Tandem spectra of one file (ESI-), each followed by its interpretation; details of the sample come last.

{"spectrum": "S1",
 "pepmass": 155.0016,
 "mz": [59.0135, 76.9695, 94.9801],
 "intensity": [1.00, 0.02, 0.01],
 "annotation": ["C2H3O2-", "", ""]}
Assignment: Ion formula probably C3H7O5S-. This spectrum alone may not be enough to confirm it. Estimated probability 0.75. RT 1199 s. Energy setting: 35.
Ranked candidates for C3H8O5S [M-H]-: LLQ, O=S(=O)(O)CC(O)CO: 0.39; not listed: 0.61

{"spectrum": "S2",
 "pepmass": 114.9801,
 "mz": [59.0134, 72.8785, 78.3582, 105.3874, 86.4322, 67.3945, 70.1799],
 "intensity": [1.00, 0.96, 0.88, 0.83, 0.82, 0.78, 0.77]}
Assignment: Ion formula probably CH4ClO4-. This ion alone may not settle the call. Much of the strong signal is not assigned to this ion. The spectrum may be mixed. RT 1199 s. Energy setting: 35.

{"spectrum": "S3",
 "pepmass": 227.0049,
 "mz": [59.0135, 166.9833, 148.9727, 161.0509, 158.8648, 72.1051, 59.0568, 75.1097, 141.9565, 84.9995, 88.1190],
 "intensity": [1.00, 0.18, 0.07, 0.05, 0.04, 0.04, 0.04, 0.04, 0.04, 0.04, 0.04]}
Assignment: Tentative formulas, best first: C6H11O5S2- (51% of fragment height). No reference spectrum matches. The spectrum may be mixed. RT 1200 s. Energy setting: 35.

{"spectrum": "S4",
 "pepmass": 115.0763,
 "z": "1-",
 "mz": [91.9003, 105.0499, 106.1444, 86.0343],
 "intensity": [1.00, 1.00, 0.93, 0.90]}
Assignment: Ion formula probably C6H11O2-. This scan alone may not settle the call. Much of the strong signal is not assigned to this ion. The spectrum may be mixed. RT 1200 s. Energy setting: 35.

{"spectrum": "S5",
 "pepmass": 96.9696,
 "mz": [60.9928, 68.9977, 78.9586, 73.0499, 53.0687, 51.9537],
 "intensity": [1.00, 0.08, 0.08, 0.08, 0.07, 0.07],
 "annotation": ["CHO3-", "", "CClO2-", "", "", ""]}
Assignment: Ion formula probably CH2ClO3-. This scan alone may not settle the call. Estimated probability 0.88. RT 1199 s. Energy setting: 35.

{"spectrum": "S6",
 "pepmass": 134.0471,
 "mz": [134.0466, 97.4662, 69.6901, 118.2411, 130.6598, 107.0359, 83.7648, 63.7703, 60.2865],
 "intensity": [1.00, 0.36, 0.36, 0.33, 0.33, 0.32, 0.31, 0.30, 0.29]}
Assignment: Ion formula C5H4N5-; adduct and structure open. This scan alone may not settle the call. Much of the strong signal is not assigned to this ion. RT 1200 s. Energy setting: 35.

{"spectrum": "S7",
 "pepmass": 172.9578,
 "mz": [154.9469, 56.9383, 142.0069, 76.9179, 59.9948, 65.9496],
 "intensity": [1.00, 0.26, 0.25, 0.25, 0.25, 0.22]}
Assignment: Reads as inorganic or metal-containing ion. Estimated probability 0.65. RT 1197 s. Energy setting: 35.

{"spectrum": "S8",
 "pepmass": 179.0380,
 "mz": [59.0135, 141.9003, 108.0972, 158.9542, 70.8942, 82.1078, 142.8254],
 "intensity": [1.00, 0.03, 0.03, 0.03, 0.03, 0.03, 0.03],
 "annotation": ["C2H3O2-", "", "", "", "", "", ""]}
Assignment: Likely formula C6H12O4S ([M-H]-, ion C6H11O4S-). This scan alone may not settle the call. Estimated probability 0.83. RT 1197 s. Energy setting: 35.

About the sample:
Sample origin: Vibrio cholerae
MS platform: Thermo Fusion Orbitrap
Study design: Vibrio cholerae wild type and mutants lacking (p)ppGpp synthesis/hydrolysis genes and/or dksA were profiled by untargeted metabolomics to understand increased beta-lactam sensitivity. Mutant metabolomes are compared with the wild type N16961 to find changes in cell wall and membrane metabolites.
Strain: N16961 background
Method: hilic neg
Material: bacterial cells
Sample: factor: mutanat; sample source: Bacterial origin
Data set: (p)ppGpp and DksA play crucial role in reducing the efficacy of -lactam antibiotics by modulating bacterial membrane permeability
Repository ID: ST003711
